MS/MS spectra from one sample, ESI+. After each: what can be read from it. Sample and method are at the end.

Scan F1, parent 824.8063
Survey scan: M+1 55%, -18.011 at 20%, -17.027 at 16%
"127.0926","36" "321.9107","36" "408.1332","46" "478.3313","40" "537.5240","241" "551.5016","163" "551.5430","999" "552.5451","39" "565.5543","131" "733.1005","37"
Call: Composition C52H106NO5+; not identified further. A better scan would help confirm this. Elutes at 13.0 min. Energy setting: 23.

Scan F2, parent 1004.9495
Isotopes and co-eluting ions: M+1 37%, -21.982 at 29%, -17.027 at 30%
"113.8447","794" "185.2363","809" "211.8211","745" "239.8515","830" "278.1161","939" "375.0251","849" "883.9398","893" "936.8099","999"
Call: Tentative composition C64H124NO6+. What was isolated is the M+2 isotope of that ion. Elutes at 13.0 min. Energy setting: 23.

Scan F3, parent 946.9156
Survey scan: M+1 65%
"102.1276","999" [C6H16N+]
Call: Tentative composition C61H120NO5+. This ion alone may not settle the call. Elutes at 12.9 min. Energy setting: 23.

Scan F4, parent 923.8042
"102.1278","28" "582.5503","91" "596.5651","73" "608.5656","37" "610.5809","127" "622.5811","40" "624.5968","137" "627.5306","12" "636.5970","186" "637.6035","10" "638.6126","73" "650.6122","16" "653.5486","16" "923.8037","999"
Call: Composition C58H108NaO6+; not identified further. This ion alone may not settle the call. The spectrum may be mixed. Elutes at 12.9 min. Energy setting: 23.

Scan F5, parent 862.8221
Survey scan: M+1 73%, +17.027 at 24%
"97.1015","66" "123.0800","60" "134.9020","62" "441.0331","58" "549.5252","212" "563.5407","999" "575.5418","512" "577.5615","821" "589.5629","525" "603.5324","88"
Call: Tentative composition C55H108NO5+. Elutes at 12.9 min. Energy setting: 23.

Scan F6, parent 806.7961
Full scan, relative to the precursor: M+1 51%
"283.2636","20" [C18H35O2+] "550.5554","36" [C36H72NO2+] "806.7955","999" [C52H104NO4+ (precursor)]
Call: Tentative composition C52H104NO4+. Elutes at 12.9 min. Energy setting: 23.

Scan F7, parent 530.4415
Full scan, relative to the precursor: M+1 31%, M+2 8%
"95.9853","322" "266.1750","999" [C15H24NO3+] "369.2989","879" [C22H41O4+] "412.3625","336"
Call: Tentative composition C30H60NO6+. Elutes at 12.9 min. Energy setting: 23.

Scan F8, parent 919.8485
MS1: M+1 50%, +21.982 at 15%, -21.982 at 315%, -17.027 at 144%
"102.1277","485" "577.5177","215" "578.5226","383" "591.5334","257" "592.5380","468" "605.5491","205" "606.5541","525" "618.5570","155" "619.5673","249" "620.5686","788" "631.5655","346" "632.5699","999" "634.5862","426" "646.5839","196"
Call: Composition C58H112NO6+; not identified further. What was isolated is the M+1 isotope of that ion. Elutes at 12.9 min. Energy setting: 23.

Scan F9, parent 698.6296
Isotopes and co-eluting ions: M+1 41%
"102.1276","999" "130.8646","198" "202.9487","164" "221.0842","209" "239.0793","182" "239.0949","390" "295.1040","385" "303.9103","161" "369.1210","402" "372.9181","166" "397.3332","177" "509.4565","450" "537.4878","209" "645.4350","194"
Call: Composition C42H84NO6+; not identified further. Elutes at 12.9 min. Energy setting: 23.

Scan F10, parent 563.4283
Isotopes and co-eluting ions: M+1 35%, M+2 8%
"64.8924","8" "71.0855","93" [C5H11+] "83.0855","13" [C6H11+] "85.1012","77" [C6H13+] "88.0930","9" "97.1012","14" [C7H13+] "99.1167","14" [C7H15+] "111.1167","15" [C8H15+] "113.1320","10" [C8H17+] "195.9641","10" "245.0548","9" "366.0209","10" "563.4276","999" [C32H60NaO6+ (precursor)]
Call: Tentative composition C32H60NaO6+. Elutes at 12.9 min. Energy setting: 23.

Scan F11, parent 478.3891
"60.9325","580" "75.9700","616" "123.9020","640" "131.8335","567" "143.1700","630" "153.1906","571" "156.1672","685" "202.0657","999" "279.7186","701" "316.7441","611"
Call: Tentative composition C29H52NO4+. Much of the strong signal is not assigned to this ion. The spectrum may be mixed. Elutes at 12.9 min. Energy setting: 23.

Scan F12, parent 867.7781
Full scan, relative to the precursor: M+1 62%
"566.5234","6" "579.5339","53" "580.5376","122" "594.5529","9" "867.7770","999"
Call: Composition C55H104NaO5+; not identified further. This ion alone may not settle the call. Elutes at 12.9 min. Energy setting: 23.

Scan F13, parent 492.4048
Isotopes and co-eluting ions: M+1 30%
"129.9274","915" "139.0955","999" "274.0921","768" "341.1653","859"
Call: Tentative composition C30H54NO4+. A better scan would help confirm this. Much of the strong signal is not assigned to this ion. Elutes at 12.9 min. Energy setting: 23.

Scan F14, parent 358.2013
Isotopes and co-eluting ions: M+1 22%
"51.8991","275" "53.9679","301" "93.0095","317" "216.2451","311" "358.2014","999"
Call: Composition C21H28NO4+; not identified further. A better scan would help confirm this. Elutes at 12.9 min. Energy setting: 23.

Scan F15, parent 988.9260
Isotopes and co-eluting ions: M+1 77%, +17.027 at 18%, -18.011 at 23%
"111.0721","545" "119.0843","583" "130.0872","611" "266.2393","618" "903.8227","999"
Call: Tentative composition C63H122NO6+. Elutes at 12.9 min. Energy setting: 23.

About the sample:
Species: Homo sapiens
Instrument: Thermo Orbitrap Exploris 240
Sample metadata: time: 72 hours post infection; strain: HFF-hTERT fibroblasts; material: cultured fibroblast cells; treatment: HCMV infection (TB40/E-GFP); sample source: Primary human fibroblast cells (HFF); chromatography: Reversed phase; Phenomenex Kinetex C18 (100 x 2.1mm,2.6um)
Study: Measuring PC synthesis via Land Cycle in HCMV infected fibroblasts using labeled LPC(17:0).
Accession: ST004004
